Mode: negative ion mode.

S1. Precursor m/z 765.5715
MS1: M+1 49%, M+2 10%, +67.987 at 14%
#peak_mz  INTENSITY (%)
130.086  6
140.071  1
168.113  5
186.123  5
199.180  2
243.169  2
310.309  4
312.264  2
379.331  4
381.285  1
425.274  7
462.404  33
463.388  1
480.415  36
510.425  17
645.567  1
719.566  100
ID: Ion formula probably C42H77N4O8-. (p = 0.71). Eluted at 5.4 min. Energy setting: 35.
Assigned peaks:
- 130.086 = C6H12NO2-
- 168.113 = C8H14N3O-
- 186.123 = C8H16N3O2-
- 425.274 = C21H37N4O5-
- 462.404 = C28H52N3O2-
- 719.566 = C41H75N4O6- (CH2O2 lost)

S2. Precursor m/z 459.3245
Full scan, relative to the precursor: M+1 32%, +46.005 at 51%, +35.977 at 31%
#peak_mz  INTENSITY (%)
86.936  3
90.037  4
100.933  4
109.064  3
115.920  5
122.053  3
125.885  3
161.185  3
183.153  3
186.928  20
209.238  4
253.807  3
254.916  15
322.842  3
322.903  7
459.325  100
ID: Ion formula probably C32H43O2-. Another ion of the same compound would help confirm this. Eluted at 5.3 min. Energy setting: 35.

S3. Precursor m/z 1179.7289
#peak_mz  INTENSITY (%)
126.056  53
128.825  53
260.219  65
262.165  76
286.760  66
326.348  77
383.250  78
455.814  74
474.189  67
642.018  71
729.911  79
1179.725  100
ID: Ion formula probably C59H107N2O21-. A better scan would help confirm this. Much of the strong signal is not assigned to this ion. Eluted at 5.4 min. Energy setting: 35.

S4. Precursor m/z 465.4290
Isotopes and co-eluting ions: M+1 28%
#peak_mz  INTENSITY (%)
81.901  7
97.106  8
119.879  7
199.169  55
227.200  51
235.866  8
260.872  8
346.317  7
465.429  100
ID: Ion C30H57O3-, likely [M-H]- of C30H58O3; structure open. A better scan would help confirm this. (p = 0.81). Eluted at 5.0 min. Energy setting: 35.
Assigned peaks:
- 199.169 = C12H23O2-
- 227.200 = C14H27O2-
- 465.429 = C30H57O3- precursor
Possible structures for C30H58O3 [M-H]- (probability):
- [(Z,12R)-12-hydroxyoctadec-9-enyl] dodecanoate, CCCCCCCCCCCC(=O)OCCCCCCCCC=CCC(O)CCCCCC 10%
- 16-hydroxyhexadecyl (Z)-tetradec-9-enoate, CCCCC=CCCCCCCCC(=O)OCCCCCCCCCCCCCCCCO 3%
- CCCCCCCCCCCCCCCC(O)C(C=O)C(=O)CCCCCCCCCCC (in silico) 3%
- other 84%

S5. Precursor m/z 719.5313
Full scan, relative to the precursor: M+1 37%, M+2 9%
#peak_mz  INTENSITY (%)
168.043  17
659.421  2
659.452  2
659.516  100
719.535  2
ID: Ion formula probably C38H76N2O8P-. Eluted at 5.3 min. Energy setting: 35.

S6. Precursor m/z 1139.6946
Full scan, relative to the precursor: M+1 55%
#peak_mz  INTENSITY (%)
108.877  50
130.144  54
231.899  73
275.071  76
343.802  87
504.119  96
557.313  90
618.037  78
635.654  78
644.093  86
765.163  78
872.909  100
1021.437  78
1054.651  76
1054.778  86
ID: Ion formula probably C60H91N12O10-. Much of the strong signal is not assigned to this ion. Eluted at 5.6 min. Energy setting: 35.

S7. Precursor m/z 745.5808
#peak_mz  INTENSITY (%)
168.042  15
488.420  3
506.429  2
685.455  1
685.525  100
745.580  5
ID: Ranked ion formulas (unconfirmed): C41H82N2O7P- 0.13. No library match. The spectrum may be mixed. Eluted at 5.4 min. Energy setting: 35.

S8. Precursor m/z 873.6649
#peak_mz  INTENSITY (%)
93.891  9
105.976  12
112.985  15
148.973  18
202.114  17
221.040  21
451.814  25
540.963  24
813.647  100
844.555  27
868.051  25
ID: Ion formula probably C48H94N2O9P-. A better scan would help confirm this. Eluted at 5.3 min. Energy setting: 35.

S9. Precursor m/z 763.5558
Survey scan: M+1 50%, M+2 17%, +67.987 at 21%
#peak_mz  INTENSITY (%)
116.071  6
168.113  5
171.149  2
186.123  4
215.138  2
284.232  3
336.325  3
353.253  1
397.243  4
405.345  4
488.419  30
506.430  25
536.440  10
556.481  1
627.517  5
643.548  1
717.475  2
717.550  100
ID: The ion is C40H80N2O9P-. A better scan would help confirm this. (p = 0.93). Eluted at 4.9 min. Energy setting: 35.
Assigned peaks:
- 116.071 = C5H10NO2-
- 488.419 = C28H59NO3P-
- 506.430 = C28H61NO4P-
- 536.440 = C29H63NO5P-
- 717.550 = C39H78N2O7P- (CH2O2 lost)

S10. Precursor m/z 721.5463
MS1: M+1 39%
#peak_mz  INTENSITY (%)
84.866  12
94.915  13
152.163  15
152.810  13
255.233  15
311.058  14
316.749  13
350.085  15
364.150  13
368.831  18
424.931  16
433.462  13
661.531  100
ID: Ion formula probably C38H78N2O8P-. A better scan would help confirm this. Eluted at 5.7 min. Energy setting: 35.

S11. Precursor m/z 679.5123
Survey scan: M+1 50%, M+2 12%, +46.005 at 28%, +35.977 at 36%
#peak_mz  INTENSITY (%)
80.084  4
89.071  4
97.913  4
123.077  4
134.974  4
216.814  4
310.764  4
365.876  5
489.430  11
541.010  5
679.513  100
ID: The ion is C40H71O8-. A better scan would help confirm this. Eluted at 5.2 min. Energy setting: 35.

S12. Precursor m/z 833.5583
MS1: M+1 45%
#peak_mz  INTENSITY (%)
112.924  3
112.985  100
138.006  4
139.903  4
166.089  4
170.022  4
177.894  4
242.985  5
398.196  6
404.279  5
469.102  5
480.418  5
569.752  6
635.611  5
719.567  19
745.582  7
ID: Ion formula probably C43H78N4NaO10-. Another ion of the same compound would help confirm this. (p = 0.70). Eluted at 5.4 min. Energy setting: 35.
Assigned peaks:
- 112.985 = C2H2NaO4-
- 170.022 = C8H5NNaO2-

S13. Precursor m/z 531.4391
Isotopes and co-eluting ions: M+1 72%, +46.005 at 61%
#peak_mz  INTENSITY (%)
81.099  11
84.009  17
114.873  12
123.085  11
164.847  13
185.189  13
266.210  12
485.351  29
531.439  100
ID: The ion is C34H59O4-. A better scan would help confirm this. Eluted at 5.5 min. Energy setting: 35.

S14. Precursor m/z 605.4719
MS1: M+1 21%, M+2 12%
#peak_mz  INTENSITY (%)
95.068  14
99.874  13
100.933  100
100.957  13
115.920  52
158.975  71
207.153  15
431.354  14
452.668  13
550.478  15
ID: Ion formula probably C37H63O6-. What was isolated is the M+2 isotope of that ion. Eluted at 5.7 min. Energy setting: 35.

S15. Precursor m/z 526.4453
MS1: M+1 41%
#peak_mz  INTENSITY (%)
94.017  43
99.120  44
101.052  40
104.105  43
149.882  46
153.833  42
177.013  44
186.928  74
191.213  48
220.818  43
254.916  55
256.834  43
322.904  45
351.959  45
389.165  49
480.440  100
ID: Ion formula probably C31H60NO5-. A better scan would help confirm this. Much of the strong signal is not assigned to this ion. Eluted at 5.7 min. Energy setting: 35.

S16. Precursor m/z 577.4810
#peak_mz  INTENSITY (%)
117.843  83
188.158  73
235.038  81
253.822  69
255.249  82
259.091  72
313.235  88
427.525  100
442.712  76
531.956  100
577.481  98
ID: Ion formula probably C36H65O5-. A better scan would help confirm this. Much of the strong signal is not assigned to this ion. The spectrum may be mixed. Eluted at 5.7 min. Energy setting: 35.

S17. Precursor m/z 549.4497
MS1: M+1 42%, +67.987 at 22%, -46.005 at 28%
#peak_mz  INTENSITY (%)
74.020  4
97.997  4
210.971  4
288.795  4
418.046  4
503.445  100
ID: Precursor loses CH2O2 to 503.445. Ranked ion formulas (unconfirmed): C34H61O5- 0.64; C29H61N2O7- 0.09. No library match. Eluted at 5.4 min. Energy setting: 35.

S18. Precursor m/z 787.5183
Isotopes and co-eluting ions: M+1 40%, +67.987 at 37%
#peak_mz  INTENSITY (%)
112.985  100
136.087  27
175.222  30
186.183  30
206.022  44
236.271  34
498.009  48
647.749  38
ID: Ion formula probably C39H77N2NaO10P-. Another ion of the same compound would help confirm this. Much of the strong signal is not assigned to this ion. Eluted at 5.3 min. Energy setting: 35.

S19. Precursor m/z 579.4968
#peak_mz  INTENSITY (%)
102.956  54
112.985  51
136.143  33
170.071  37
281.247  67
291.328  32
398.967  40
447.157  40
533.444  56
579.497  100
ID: Ion formula probably C36H67O5-. A better scan would help confirm this. Much of the strong signal is not assigned to this ion. The spectrum may be mixed. Eluted at 5.5 min. Energy setting: 35.

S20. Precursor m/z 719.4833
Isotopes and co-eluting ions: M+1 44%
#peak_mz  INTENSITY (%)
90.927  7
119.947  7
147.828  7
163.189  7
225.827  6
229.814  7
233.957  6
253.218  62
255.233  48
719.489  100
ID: Ion formula probably C38H72O10P-. Eluted at 5.0 min. Energy setting: 35.
Assigned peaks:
- 253.218 = C16H29O2-
- 255.233 = C16H31O2-
- 719.489 = C38H72O10P- precursor

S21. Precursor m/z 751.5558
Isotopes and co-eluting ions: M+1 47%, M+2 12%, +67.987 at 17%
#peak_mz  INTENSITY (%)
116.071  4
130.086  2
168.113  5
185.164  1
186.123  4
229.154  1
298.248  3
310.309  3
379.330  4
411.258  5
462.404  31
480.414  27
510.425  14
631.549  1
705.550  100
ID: Ion formula probably C41H75N4O8-. (p = 0.55). Eluted at 5.1 min. Energy setting: 35.
Assigned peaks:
- 168.113 = C8H14N3O-
- 411.258 = C20H35N4O5-
- 462.404 = C28H52N3O2-
- 480.414 = C28H54N3O3-
- 510.425 = C29H56N3O4-
- 705.550 = C40H73N4O6- (CH2O2 lost)

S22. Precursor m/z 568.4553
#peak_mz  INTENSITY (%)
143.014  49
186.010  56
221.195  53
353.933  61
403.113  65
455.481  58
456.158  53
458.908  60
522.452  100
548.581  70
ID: Ion formula probably C33H62NO6-. A better scan would help confirm this. Much of the strong signal is not assigned to this ion. The spectrum may be mixed. Eluted at 5.7 min. Energy setting: 35.

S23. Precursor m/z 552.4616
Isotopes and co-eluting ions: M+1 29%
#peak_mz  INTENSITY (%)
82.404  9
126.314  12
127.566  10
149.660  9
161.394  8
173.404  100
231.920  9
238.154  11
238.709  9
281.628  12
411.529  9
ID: The ion is C33H62NO5-. A better scan would help confirm this. Much of the strong signal is not assigned to this ion. Eluted at 5.7 min. Energy setting: 35.

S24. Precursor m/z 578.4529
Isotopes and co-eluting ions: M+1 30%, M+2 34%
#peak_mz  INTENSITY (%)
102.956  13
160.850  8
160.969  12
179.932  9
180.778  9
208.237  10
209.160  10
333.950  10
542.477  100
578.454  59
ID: Precursor loses HCl to 542.477. Ranked ion formulas (unconfirmed): C32H65ClNO5- 0.16. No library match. Eluted at 5.7 min. Energy setting: 35.

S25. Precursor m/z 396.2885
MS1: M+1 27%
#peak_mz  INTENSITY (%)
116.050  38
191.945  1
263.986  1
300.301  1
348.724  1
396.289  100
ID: Ranked ion formulas (unconfirmed): C26H38NO2- 0.59; C19H43NO5P- 0.35. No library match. Eluted at 5.0 min. Energy setting: 35.

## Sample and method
Organism or sample type: Homo sapiens
Instrument: Obitrap ID-X Tribrid
Decomposition stage: Skeletonised
Material: tibial bone
Time: 834 days post-mortem
Method: HILIC, negative ESI, metabolomics
Clinical group: deceased body donor
Project: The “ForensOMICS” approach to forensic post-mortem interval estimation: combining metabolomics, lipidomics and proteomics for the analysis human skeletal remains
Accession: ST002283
